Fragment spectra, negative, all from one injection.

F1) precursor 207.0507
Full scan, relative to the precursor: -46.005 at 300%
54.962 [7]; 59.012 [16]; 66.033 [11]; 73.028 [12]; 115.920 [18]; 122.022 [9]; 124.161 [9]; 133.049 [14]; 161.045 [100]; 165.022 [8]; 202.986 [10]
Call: The ion is C7H11O7-. A better scan would help confirm this. It comes off at 11.5 min. CE 30.
Peaks: 59.012: C2H3O2-; 73.028: C3H5O2-; 133.049: C5H9O4- (C2H2O3 lost); 161.045: C6H9O5- (CH2O2 lost)

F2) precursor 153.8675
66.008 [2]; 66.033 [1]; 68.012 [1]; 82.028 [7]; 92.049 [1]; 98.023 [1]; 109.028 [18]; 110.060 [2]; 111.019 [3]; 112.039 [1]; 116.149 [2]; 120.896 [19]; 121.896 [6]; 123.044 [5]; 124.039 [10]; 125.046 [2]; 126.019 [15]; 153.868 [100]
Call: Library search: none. No confident formula. It comes off at 11.6 min. CE 30.

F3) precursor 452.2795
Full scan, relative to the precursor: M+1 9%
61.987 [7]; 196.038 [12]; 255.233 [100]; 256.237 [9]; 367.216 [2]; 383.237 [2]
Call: Tentative composition C21H43NO7P-. The call may need more than this one scan. It comes off at 11.9 min. CE 30.

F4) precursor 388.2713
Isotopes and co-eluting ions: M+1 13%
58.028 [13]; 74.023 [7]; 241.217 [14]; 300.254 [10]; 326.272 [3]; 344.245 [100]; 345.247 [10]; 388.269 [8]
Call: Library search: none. No confident formula. Low-mass fragments fit 74.023 C2H4NO2-, 58.028 C2H4NO-. It comes off at 11.6 min. CE 30.

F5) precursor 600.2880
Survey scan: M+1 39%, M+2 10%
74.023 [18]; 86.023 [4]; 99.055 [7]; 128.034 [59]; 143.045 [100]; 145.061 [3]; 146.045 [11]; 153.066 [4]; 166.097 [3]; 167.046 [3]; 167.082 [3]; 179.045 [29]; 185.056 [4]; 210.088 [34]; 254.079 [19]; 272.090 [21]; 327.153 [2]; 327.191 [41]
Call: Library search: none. No confident formula. Low-mass fragments fit 128.034 C5H6NO3-, 74.023 C2H4NO2-. Possible markers: 74.023 (glycinate). It comes off at 12.1 min. CE 30.

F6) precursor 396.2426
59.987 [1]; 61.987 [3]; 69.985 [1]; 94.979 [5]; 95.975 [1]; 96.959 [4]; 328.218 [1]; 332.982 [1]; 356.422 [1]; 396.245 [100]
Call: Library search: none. Tentative formulas, best first: C18H38NO6S- (score 0.34, explains 61%). It comes off at 11.7 min. CE 30.

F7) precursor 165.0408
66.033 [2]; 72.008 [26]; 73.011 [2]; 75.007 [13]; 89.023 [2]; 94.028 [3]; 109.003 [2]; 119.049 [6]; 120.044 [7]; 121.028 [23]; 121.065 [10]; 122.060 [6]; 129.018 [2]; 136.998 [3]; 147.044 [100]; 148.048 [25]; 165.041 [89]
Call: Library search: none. No confident formula. Low-mass fragments fit 75.007 C2H3O3-, 72.008 C2H2NO2-. The spectrum may be mixed. It comes off at 11.5 min. CE 30.

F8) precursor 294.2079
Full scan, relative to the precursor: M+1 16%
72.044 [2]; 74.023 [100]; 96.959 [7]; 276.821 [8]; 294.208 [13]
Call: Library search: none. Tentative formulas, best first: C17H28NO3- (score 0.57, explains 59%). If right, neutral C17H29NO3, [M-H]-. Low-mass fragments fit 74.023 C2H4NO2-. Possible markers: 74.023 (glycinate). It comes off at 12.0 min. CE 30.

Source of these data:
Sample origin: Mus musculus
Mass spectrometer: Thermo Q Exactive Orbitrap
Strain: C57BL/6
Method: negative mode
Time: day 21 after surgery
Material: kidney
Treatment: sham surgery
Data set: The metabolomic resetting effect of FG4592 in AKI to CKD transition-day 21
